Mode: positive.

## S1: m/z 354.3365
[(81.070 31) <C6H9+>; (83.086 38) <C6H11+>; (86.097 23) <C5H12N+>; (95.086 30) <C7H11+>; (97.101 46) <C7H13+>; (103.075 16) <C5H11O2+>; (109.101 16) <C8H13+>; (111.117 25) <C8H15+>; (121.101 18) <C9H13+>; (123.117 14) <C9H15+>; (125.132 13) <C9H17+>; (318.241 100); (319.301 16) <C22H39O+ (H2O + NH3 lost)>; (336.327 15) <C22H42NO+ (H2O lost)>]
The ion is C22H44NO2+. RT = 10.5 min

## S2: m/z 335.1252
[(81.070 4) <C6H9+>; (91.054 2) <C7H7+>; (93.070 3) <C7H9+>; (95.086 9) <C7H11+>; (107.085 5) <C8H11+>; (109.065 3) <C7H9O+>; (109.101 5) <C8H13+>; (119.086 3) <C9H11+>; (121.101 4) <C9H13+>; (123.080 7) <C8H11O+>; (123.117 3) <C9H15+>; (159.117 2) <C12H15+>; (317.211 3); (335.125 100) <C19H20NaO4+ (precursor)>]
[M+Na]+ of C19H20O4; probably Benzyl butyl phthalate, CCCCOC(=O)c1ccccc1C(=O)OCc1ccccc1 or a near isomer. Class: Benzene and substituted derivatives. This ion alone may not settle the call. RT = 10.5 min

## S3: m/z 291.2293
[(81.070 6) <C6H9+>; (93.070 2) <C7H9+>; (95.085 8) <C7H11+>; (107.085 2) <C8H11+>; (109.101 10) <C8H13+>; (119.086 2) <C9H11+>; (121.101 4) <C9H13+>; (123.116 3) <C9H15+>; (133.101 2) <C10H13+>; (135.117 3) <C10H15+>; (155.106 2) <C9H15O2+>; (273.221 2); (289.121 2); (291.229 100) <C17H32NaO2+ (precursor)>]
Ion C17H32NaO2+, likely [M+Na]+ of C17H32O2; structure open. This ion alone may not settle the call. RT = 10.6 min

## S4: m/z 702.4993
[(87.081 11) <C5H11O+>; (89.060 14) <C4H9O2+>; (133.086 9) <C6H13O3+>; (145.123 5) <C8H17O2+>; (177.112 3); (227.201 100) <C14H27O2+>]
Tentatively CCCCCCCCCCCC(=O)OCCOCCOCCOCCOCCOCCOCCOCCOCCOCCOCCO or a related isomer (C34H68O13, [M+NH4]+). RT = 10.6 min.
Structure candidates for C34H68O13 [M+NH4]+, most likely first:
CCCCCCCCCCCC(=O)OCCOCCOCCOCCOCCOCCOCCOCCOCCOCCOCCO: 41%
something else: 59%

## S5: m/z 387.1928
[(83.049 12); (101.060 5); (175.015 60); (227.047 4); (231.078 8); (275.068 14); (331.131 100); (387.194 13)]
Tentative composition C21H27N2O5+. A better scan would help confirm this. RT = 10.6 min

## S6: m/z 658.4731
[(89.060 12) <C4H9O2+>; (101.096 3); (117.091 14) <C6H13O2+>; (133.086 7) <C6H13O3+>; (175.133 4) <C9H19O3+>; (177.112 2); (227.201 100) <C14H27O2+>]
[M+NH4]+ of C32H64O12; probably CCCCCCCCCCCC(=O)OCCOCCOCCOCCOCCOCCOCCOCCOCCOCCO or a near isomer. Class: Fatty Acyls. RT = 10.6 min.
Structure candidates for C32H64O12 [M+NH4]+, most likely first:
CCCCCCCCCCCC(=O)OCCOCCOCCOCCOCCOCCOCCOCCOCCOCCO: 74%
something else: 26%

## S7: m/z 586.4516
[(85.101 22) <C6H13+>; (87.044 6) <C4H7O2+>; (89.060 100) <C4H9O2+>; (97.101 4); (99.117 3); (117.091 8) <C6H13O2+>; (130.086 3); (133.086 55) <C6H13O3+>; (177.112 17) <C8H17O4+>; (199.205 3); (243.232 7) <C15H31O2+>; (287.258 4) <C17H35O3+>; (415.254 3); (569.425 4) <C29H61O10+ (NH3 lost)>]
[M+NH4]+ of C29H60O10; probably CCCCCCCCCCCOCCOCCOCCOCCOCCOCCOCCOCCOCCO or a near isomer. Class: Organooxygen compounds. RT = 10.6 min.
Structure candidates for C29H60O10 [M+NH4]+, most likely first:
CCCCCCCCCCCOCCOCCOCCOCCOCCOCCOCCOCCOCCO: 70%
something else: 30%

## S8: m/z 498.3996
[(85.101 22) <C6H13+>; (87.044 5) <C4H7O2+>; (89.060 100) <C4H9O2+>; (97.101 3); (99.117 3); (117.091 5) <C6H13O2+>; (133.086 53) <C6H13O3+>; (155.179 3); (177.112 15) <C8H17O4+>; (243.232 6) <C15H31O2+>; (283.175 3); (287.258 5); (327.201 8) <C14H31O8+>; (481.373 13) <C25H53O8+ (NH3 lost)>]
Tentatively CCCCCCCCCCCOCCOCCOCCOCCOCCOCCOCCO or a related isomer (C25H52O8, [M+NH4]+). Class: Organooxygen compounds. RT = 10.6 min.
Structure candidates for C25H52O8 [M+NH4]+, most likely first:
CCCCCCCCCCCOCCOCCOCCOCCOCCOCCOCCO: 56%
something else: 44%

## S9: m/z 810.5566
[(85.101 19) <C6H13+>; (87.044 32) <C4H7O2+>; (89.060 100) <C4H9O2+>; (121.065 14) <C8H9O+>; (131.070 11) <C6H11O3+>; (133.086 62) <C6H13O3+>; (147.080 10) <C10H11O+>; (149.096 12) <C10H13O+>; (165.091 7) <C10H13O2+>; (177.112 16) <C8H17O4+>; (247.206 26) <C17H27O+>; (291.232 25) <C19H31O2+>; (335.259 7) <C21H35O3+>; (810.553 8) <C41H80NO14+ (precursor)>]
Tentatively CCCCCCCCCc1ccc(OCCOCCOCCOCCOCCOCCOCCOCCOCCOCCOCCOCCOCCO)cc1 or a related isomer (C41H76O14, [M+NH4]+). RT = 10.6 min.
Structure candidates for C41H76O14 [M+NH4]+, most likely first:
CCCCCCCCCc1ccc(OCCOCCOCCOCCOCCOCCOCCOCCOCCOCCOCCOCCOCCO)cc1: 23%
CCCCCCC(C)(C)c1ccc(OCCOCCOCCOCCOCCOCCOCCOCCOCCOCCOCCOCCOCCO)cc1: 5%
CCC(C)CCC(CC)c1ccc(OCCOCCOCCOCCOCCOCCOCCOCCOCCOCCOCCOCCOCCO)cc1: 5%
CCCCCC(C)(CC)c1ccc(OCCOCCOCCOCCOCCOCCOCCOCCOCCOCCOCCOCCOCCO)cc1: 3%
something else: 64%

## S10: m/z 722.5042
[(85.101 20) <C6H13+>; (87.044 25) <C4H7O2+>; (89.060 100) <C4H9O2+>; (121.065 14) <C8H9O+>; (131.070 9) <C6H11O3+>; (133.086 72) <C6H13O3+>; (147.080 10) <C10H11O+>; (149.096 7) <C10H13O+>; (165.091 9) <C10H13O2+>; (175.096 6) <C8H15O4+>; (177.112 19) <C8H17O4+>; (247.206 25) <C17H27O+>; (291.232 35) <C19H31O2+>; (705.479 5) <C37H69O12+ (NH3 lost)>]
Tentatively CCCCCCCCCc1ccc(OCCOCCOCCOCCOCCOCCOCCOCCOCCOCCOCCO)cc1 or a related isomer (C37H68O12, [M+NH4]+). Class: Phenol ethers. RT = 10.6 min.
Structure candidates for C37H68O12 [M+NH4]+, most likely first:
CCCCCCCCCc1ccc(OCCOCCOCCOCCOCCOCCOCCOCCOCCOCCOCCO)cc1: 37%
CCCCCCC(C)(C)c1ccc(OCCOCCOCCOCCOCCOCCOCCOCCOCCOCCOCCO)cc1: 11%
CCC(C)CCC(CC)c1ccc(OCCOCCOCCOCCOCCOCCOCCOCCOCCOCCOCCO)cc1: 6%
something else: 46%

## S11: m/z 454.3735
[(85.101 19) <C6H13+>; (87.080 4); (89.060 100) <C4H9O2+>; (97.101 3); (99.117 3); (107.070 3); (117.091 3); (133.086 50) <C6H13O3+>; (177.112 15) <C8H17O4+>; (239.149 3); (243.232 7) <C15H31O2+>; (283.175 13) <C12H27O7+>; (287.259 3); (437.347 17) <C23H49O7+ (NH3 lost)>]
Tentatively CCCCCCCCCCCOCCOCCOCCOCCOCCOCCO or a related isomer (C23H48O7, [M+NH4]+). Class: Organooxygen compounds. RT = 10.6 min.
Structure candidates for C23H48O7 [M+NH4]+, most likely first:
CCCCCCCCCCCOCCOCCOCCOCCOCCOCCO: 66%
something else: 34%

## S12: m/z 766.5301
[(85.101 16) <C6H13+>; (87.044 24) <C4H7O2+>; (89.060 100) <C4H9O2+>; (121.064 14) <C8H9O+>; (131.070 8) <C6H11O3+>; (133.086 62) <C6H13O3+>; (135.080 10) <C9H11O+>; (147.080 10) <C10H11O+>; (149.096 13) <C10H13O+>; (165.091 8) <C10H13O2+>; (175.096 6) <C8H15O4+>; (177.113 13) <C8H17O4+>; (247.206 18) <C17H27O+>; (291.232 26) <C19H31O2+>]
Tentatively CCCCCCCCCc1ccc(OCCOCCOCCOCCOCCOCCOCCOCCOCCOCCOCCOCCO)cc1 or a related isomer (C39H72O13, [M+NH4]+). RT = 10.7 min.
Structure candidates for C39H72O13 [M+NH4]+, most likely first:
CCCCCCCCCc1ccc(OCCOCCOCCOCCOCCOCCOCCOCCOCCOCCOCCOCCO)cc1: 33%
CCCCCCC(C)(C)c1ccc(OCCOCCOCCOCCOCCOCCOCCOCCOCCOCCOCCOCCO)cc1: 4%
something else: 63%

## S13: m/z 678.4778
[(85.101 21) <C6H13+>; (87.044 21) <C4H7O2+>; (89.060 100) <C4H9O2+>; (121.065 17) <C8H9O+>; (131.070 7) <C6H11O3+>; (133.086 69) <C6H13O3+>; (147.080 11) <C10H11O+>; (149.096 8) <C10H13O+>; (165.091 10) <C10H13O2+>; (177.112 17) <C8H17O4+>; (247.206 22) <C17H27O+>; (291.232 33) <C19H31O2+>; (335.258 6) <C21H35O3+>; (661.452 7) <C35H65O11+ (NH3 lost)>]
Tentatively CCCCCCCCCc1ccc(OCCOCCOCCOCCOCCOCCOCCOCCOCCOCCO)cc1 or a related isomer (C35H64O11, [M+NH4]+). Class: Phenol ethers. RT = 10.7 min.
Structure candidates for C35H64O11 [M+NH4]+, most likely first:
CCCCCCCCCc1ccc(OCCOCCOCCOCCOCCOCCOCCOCCOCCOCCO)cc1: 18%
CCCCCCC(C)(C)c1ccc(OCCOCCOCCOCCOCCOCCOCCOCCOCCOCCO)cc1: 14%
CC(C)CC(C)CC(C)c1ccc(OCCOCCOCCOCCOCCOCCOCCOCCOCCOCCO)cc1: 6%
something else: 62%

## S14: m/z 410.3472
[(85.101 21) <C6H13+>; (89.060 100); (97.101 3); (99.117 3); (107.070 3); (117.091 2); (133.086 53); (151.097 4) <C6H15O4+>; (177.112 10); (195.123 3); (239.149 19) <C10H23O6+>; (243.232 6); (287.258 2); (393.321 27) <C21H45O6+ (NH3 lost)>]
Tentatively 2-[2-[2-[2-(2-undecoxyethoxy)ethoxy]ethoxy]ethoxy]ethanol, CCCCCCCCCCCOCCOCCOCCOCCOCCO or a related isomer (C21H44O6, [M+NH4]+). Class: Organooxygen compounds. RT = 10.7 min.
Structure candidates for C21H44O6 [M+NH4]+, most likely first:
2-[2-[2-[2-(2-undecoxyethoxy)ethoxy]ethoxy]ethoxy]ethanol, CCCCCCCCCCCOCCOCCOCCOCCOCCO: 66%
CC(C)CCCCCCCCOCCOCCOCCOCCOCCO: 5%
something else: 29%

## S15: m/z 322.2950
[(85.101 20) <C6H13+>; (89.060 100); (97.101 2); (99.117 2); (107.070 7) <C4H11O3+>; (133.086 28); (151.096 67) <C6H15O4+>; (243.232 2); (305.268 21) <C17H37O4+ (NH3 lost)>]
Tentatively 2-[2-(2-undecoxyethoxy)ethoxy]ethanol, CCCCCCCCCCCOCCOCCOCCO or a related isomer (C17H36O4, [M+NH4]+). Class: Organooxygen compounds. RT = 10.7 min.
Structure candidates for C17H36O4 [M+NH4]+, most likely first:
2-[2-(2-undecoxyethoxy)ethoxy]ethanol, CCCCCCCCCCCOCCOCCOCCO: 69%
2-[2-[2-(9-methyldecoxy)ethoxy]ethoxy]ethanol, CC(C)CCCCCCCCOCCOCCOCCO: 7%
something else: 24%

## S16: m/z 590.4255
[(85.101 22) <C6H13+>; (87.044 14) <C4H7O2+>; (89.060 100); (121.065 26) <C8H9O+>; (133.086 71); (147.080 12) <C10H11O+>; (149.096 8) <C10H13O+>; (165.091 18) <C10H13O2+>; (177.112 20); (209.117 8) <C12H17O3+>; (247.206 25) <C17H27O+>; (291.232 41) <C19H31O2+>; (447.259 8) <C22H39O9+>; (573.399 16) <C31H57O9+ (NH3 lost)>]
Tentatively CCCCCCCCCc1ccc(OCCOCCOCCOCCOCCOCCOCCOCCO)cc1 or a related isomer (C31H56O9, [M+NH4]+). Class: Phenol ethers. RT = 10.7 min.
Structure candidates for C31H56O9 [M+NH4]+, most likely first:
CCCCCCCCCc1ccc(OCCOCCOCCOCCOCCOCCOCCOCCO)cc1: 30%
CCCCCCC(C)(C)c1ccc(OCCOCCOCCOCCOCCOCCOCCOCCO)cc1: 20%
something else: 50%

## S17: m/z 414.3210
[(85.101 25) <C6H13+>; (89.060 54); (93.070 9) <C7H9+>; (121.065 77) <C8H9O+>; (133.086 28); (147.080 6) <C10H11O+>; (165.091 50) <C10H13O2+>; (177.112 7); (183.101 4) <C10H15O3+>; (209.117 13) <C12H17O3+>; (247.205 6); (271.154 100) <C14H23O5+>; (291.232 6); (397.294 7) <C23H41O5+ (NH3 lost)>]
Ion C23H44NO5+, likely [M+NH4]+ of C23H40O5; structure open. RT = 10.7 min.
Structure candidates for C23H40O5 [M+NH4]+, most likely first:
CCCCCCC(C)(C)c1ccc(OCCOCCOCCOCCO)cc1: 30%
something else: 70%

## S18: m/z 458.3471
[(85.101 27) <C6H13+>; (89.060 96); (93.070 9) <C7H9+>; (121.065 84) <C8H9O+>; (133.086 73); (147.080 11) <C10H11O+>; (165.091 55) <C10H13O2+>; (177.112 12); (209.117 24) <C12H17O3+>; (227.128 7) <C12H19O4+>; (247.206 20) <C17H27O+>; (291.232 26); (315.180 100) <C16H27O6+>; (441.321 28) <C25H45O6+ (NH3 lost)>]
Tentatively CCCCCCCCCc1ccc(OCCOCCOCCOCCOCCO)cc1 or a related isomer (C25H44O6, [M+NH4]+). Class: Benzene and substituted derivatives. RT = 10.7 min.
Structure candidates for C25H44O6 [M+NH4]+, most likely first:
CCCCCCC(C)(C)c1ccc(OCCOCCOCCOCCOCCO)cc1: 28%
CCCCCCCCCc1ccc(OCCOCCOCCOCCOCCO)cc1: 14%
something else: 58%

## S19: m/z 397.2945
[(85.101 33) <C6H13+>; (89.060 68); (93.070 14) <C7H9+>; (95.049 5) <C6H7O+>; (121.065 100) <C8H9O+>; (133.086 32); (147.080 9) <C10H11O+>; (165.091 57) <C10H13O2+>; (177.112 7); (183.102 5) <C10H15O3+>; (209.117 14) <C12H17O3+>; (247.206 7) <C17H27O+>; (271.154 60) <C14H23O5+>; (291.232 8) <C19H31O2+>]
Tentatively nonoxynol 4, CCCCCCCCCc1ccc(OCCOCCOCCOCCO)cc1 or a related isomer (C23H40O5, [M+H]+). RT = 10.7 min.
Structure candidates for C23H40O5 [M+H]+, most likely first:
CCCCCCC(C)(C)c1ccc(OCCOCCOCCOCCO)cc1: 25%
nonoxynol 4, CCCCCCCCCc1ccc(OCCOCCOCCOCCO)cc1: 19%
something else: 56%

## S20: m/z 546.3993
[(85.101 17) <C6H13+>; (89.060 100); (121.065 47) <C8H9O+>; (133.086 70); (135.080 11) <C9H11O+>; (147.080 15) <C10H11O+>; (149.096 16) <C10H13O+>; (165.091 28) <C10H13O2+>; (177.112 20); (209.117 14) <C12H17O3+>; (247.206 18) <C17H27O+>; (291.232 32) <C19H31O2+>; (403.232 18) <C20H35O8+>; (529.373 17) <C29H53O8+ (NH3 lost)>]
Tentatively CCCCCCCCCc1ccc(OCCOCCOCCOCCOCCOCCOCCO)cc1 or a related isomer (C29H52O8, [M+NH4]+). Class: Benzene and substituted derivatives. RT = 10.8 min.
Structure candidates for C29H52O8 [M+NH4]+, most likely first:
CCCCCCCCCc1ccc(OCCOCCOCCOCCOCCOCCOCCO)cc1: 22%
CCCCCCC(C)(C)c1ccc(OCCOCCOCCOCCOCCOCCOCCO)cc1: 18%
something else: 60%

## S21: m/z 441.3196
[(85.101 18) <C6H13+>; (87.044 9) <C4H7O2+>; (89.060 100); (93.070 5) <C7H9+>; (109.102 5) <C8H13+>; (121.065 40) <C8H9O+>; (133.086 59); (147.080 7) <C10H11O+>; (165.091 20) <C10H13O2+>; (177.112 21); (209.117 8) <C12H17O3+>; (247.206 5) <C17H27O+>; (291.230 7); (315.180 14) <C16H27O6+>]
Tentatively CCCCCCCCCc1ccc(OCCOCCOCCOCCOCCO)cc1 or a related isomer (C25H44O6, [M+H]+). RT = 10.8 min.
Structure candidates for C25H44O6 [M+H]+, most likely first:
CCCCCCCCCc1ccc(OCCOCCOCCOCCOCCO)cc1: 28%
CCCCCCC(C)(C)c1ccc(OCCOCCOCCOCCOCCO)cc1: 14%
something else: 58%

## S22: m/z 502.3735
[(85.101 16) <C6H13+>; (89.060 100); (121.065 66) <C8H9O+>; (133.086 67); (135.080 10) <C9H11O+>; (147.080 15) <C10H11O+>; (149.096 14) <C10H13O+>; (165.091 47) <C10H13O2+>; (177.112 18); (209.117 16) <C12H17O3+>; (247.206 13) <C17H27O+>; (291.232 31); (359.206 47) <C18H31O7+>; (485.347 20) <C27H49O7+ (NH3 lost)>]
Tentatively CCCCCCCCCc1ccc(OCCOCCOCCOCCOCCOCCO)cc1 or a related isomer (C27H48O7, [M+NH4]+). Class: Benzene and substituted derivatives. RT = 10.8 min.
Structure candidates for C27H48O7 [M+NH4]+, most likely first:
CCCCCCC(C)(C)c1ccc(OCCOCCOCCOCCOCCOCCO)cc1: 21%
CCCCCCCCCc1ccc(OCCOCCOCCOCCOCCOCCO)cc1: 14%
something else: 65%

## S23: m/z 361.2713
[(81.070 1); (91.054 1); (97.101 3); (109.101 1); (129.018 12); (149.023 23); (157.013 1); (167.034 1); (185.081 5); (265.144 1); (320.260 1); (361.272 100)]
The ion is C21H38NaO3+. This ion alone may not settle the call. RT = 10.8 min

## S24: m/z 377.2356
[(77.006 6) <C2H5OS+>; (85.065 76) <C5H9O+>; (85.101 17) <C6H13+>; (87.044 13) <C4H7O2+>; (89.060 9); (105.001 58) <C3H5O2S+>; (113.096 35) <C7H13O+>; (119.016 100) <C4H7O2S+>; (121.101 6) <C9H13+>; (123.080 30) <C8H11O+>; (137.027 7) <C4H9O3S+>; (149.024 10); (181.122 4) <C11H17O2+>; (191.037 8) <C7H11O4S+>]
Ion C19H37O5S+, likely [M+H]+ of C19H36O5S; structure open. Class: Carboxylic acids and derivatives. A better scan would help confirm this. RT = 10.8 min

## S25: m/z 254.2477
[(81.070 28) <C6H9+>; (83.086 59) <C6H11+>; (95.085 26) <C7H11+>; (97.101 44) <C7H13+>; (100.076 18) <C5H10NO+>; (109.101 17) <C8H13+>; (111.080 16) <C7H11O+>; (114.091 19) <C6H12NO+>; (121.101 21) <C9H13+>; (135.117 27) <C10H15+>; (149.132 23); (219.211 44) <C16H27+ (H2O + NH3 lost)>; (237.221 33) <C16H29O+ (NH3 lost)>; (254.248 100) <C16H32NO+ (precursor)>]
Ion C16H32NO+, likely [M+H]+ of C16H31NO; structure open. Class: Fatty Acyls. RT = 10.8 min

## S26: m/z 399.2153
[(81.070 3) <C6H9+>; (83.086 4) <C6H11+>; (85.065 3) <C5H9O+>; (95.086 4) <C7H11+>; (101.096 2) <C6H13O+>; (109.101 2) <C8H13+>; (113.096 9) <C7H13O+>; (171.005 8); (189.016 7) <C8H6NaO4+>; (199.073 9) <C11H12NaO2+>; (287.125 39) <C15H20NaO4+>; (299.161 3) <C17H24NaO3+>; (315.156 30) <C17H24NaO4+ (C5H8O lost)>; (399.216 100) <C22H32NaO5+ (precursor)>]
Tentative composition C22H32NaO5+. A better scan would help confirm this. RT = 10.9 min

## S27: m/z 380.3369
[(85.101 52) <C6H13+>; (89.060 100); (107.070 13) <C4H11O3+>; (117.091 7) <C6H13O2+>; (133.086 46); (133.101 9) <C10H13+>; (151.097 8) <C6H15O4+>; (160.112 14); (162.128 8) <C11H16N+>; (177.112 9); (194.100 12); (195.123 94) <C8H19O5+>; (212.110 12); (363.311 14) <C20H43O5+ (NH3 lost)>]
[M+NH4]+ of C20H42O5; probably 3,6,9,12-Tetraoxatetracosan-1-ol, CCCCCCCCCCCCOCCOCCOCCOCCO or a near isomer. Class: Organooxygen compounds. RT = 10.9 min.
Structure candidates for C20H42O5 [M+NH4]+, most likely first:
3,6,9,12-Tetraoxatetracosan-1-ol, CCCCCCCCCCCCOCCOCCOCCOCCO: 79%
2-[2-[2-[2-(3-methylundecoxy)ethoxy]ethoxy]ethoxy]ethanol, CCCCCCCCC(C)CCOCCOCCOCCOCCO: 6%
something else: 15%

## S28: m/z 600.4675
[(85.101 18) <C6H13+>; (87.044 6) <C4H7O2+>; (89.060 100) <C4H9O2+>; (97.101 3); (107.070 3); (111.117 3); (117.091 8) <C6H13O2+>; (133.086 56) <C6H13O3+>; (177.112 17) <C8H17O4+>; (221.138 3); (257.248 6) <C16H33O2+>; (301.274 4); (415.254 3); (583.443 6) <C30H63O10+ (NH3 lost)>]
Tentatively CCCCCCCCCCOCC(C)OCC(C)OCCOCCOCCOCCOCCOCCOCCO or a related isomer (C30H62O10, [M+NH4]+). Class: Organooxygen compounds. RT = 10.9 min.
Structure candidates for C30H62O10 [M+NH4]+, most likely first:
CCCCCCCCCCOCC(C)OCC(C)OCCOCCOCCOCCOCCOCCOCCO: 50%
Polidocanol, CCCCCCCCCCCCOCCOCCOCCOCCOCCOCCOCCOCCOCCO: 3%
something else: 47%

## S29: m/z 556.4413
[(85.101 19) <C6H13+>; (87.044 6) <C4H7O2+>; (89.060 100) <C4H9O2+>; (97.101 5) <C7H13+>; (99.117 3); (107.070 3); (117.091 7) <C6H13O2+>; (133.086 56) <C6H13O3+>; (177.112 18) <C8H17O4+>; (221.139 3); (257.248 7) <C16H33O2+>; (301.274 4) <C18H37O3+>; (371.228 5) <C16H35O9+>; (539.414 8) <C28H59O9+ (NH3 lost)>]
Tentatively Octaethylene glycol monododecyl ether, CCCCCCCCCCCCOCCOCCOCCOCCOCCOCCOCCOCCO or a related isomer (C28H58O9, [M+NH4]+). Class: Organooxygen compounds. RT = 10.9 min.
Structure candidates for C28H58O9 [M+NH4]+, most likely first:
Octaethylene glycol monododecyl ether, CCCCCCCCCCCCOCCOCCOCCOCCOCCOCCOCCOCCO: 58%
something else: 42%

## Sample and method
Source given for the study: environmental samples
Instrument: Q Exactive
Preparation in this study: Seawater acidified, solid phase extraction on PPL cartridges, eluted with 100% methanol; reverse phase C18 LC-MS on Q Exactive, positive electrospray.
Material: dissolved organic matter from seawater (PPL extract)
Extract: solid phase extraction (PPL), methanol
Method: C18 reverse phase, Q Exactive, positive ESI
Study: Lab ETNP 2017 and 2018
Tags: DOM, marine metabolomes
Repository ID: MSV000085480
